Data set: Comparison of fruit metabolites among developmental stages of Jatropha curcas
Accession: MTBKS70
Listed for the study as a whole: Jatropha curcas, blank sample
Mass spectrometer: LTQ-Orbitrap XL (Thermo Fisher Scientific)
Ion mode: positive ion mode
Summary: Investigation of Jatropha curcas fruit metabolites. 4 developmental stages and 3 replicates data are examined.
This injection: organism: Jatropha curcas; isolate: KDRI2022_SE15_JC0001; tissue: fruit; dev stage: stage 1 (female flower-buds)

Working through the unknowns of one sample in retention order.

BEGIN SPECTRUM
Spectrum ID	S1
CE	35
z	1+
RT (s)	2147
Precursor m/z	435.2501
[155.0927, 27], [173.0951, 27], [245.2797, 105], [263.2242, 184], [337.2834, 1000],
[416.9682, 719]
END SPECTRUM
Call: Best ion formula, uncertain: C21H40O7P+. This scan alone may not settle the call. Some main peaks are unassigned, so the spectrum may be mixed.

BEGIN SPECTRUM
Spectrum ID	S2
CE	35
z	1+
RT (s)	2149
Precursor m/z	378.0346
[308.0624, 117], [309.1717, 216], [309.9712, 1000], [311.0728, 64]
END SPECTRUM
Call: Likely inorganic or metal-containing ion. This scan alone may not settle the call.

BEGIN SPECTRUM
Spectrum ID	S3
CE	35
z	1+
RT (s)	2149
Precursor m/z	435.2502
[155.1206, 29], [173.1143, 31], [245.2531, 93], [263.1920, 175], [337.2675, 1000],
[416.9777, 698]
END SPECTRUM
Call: Best ion formula, uncertain: C21H40O7P+. This scan alone may not settle the call. Some main peaks are unassigned, so the spectrum may be mixed.
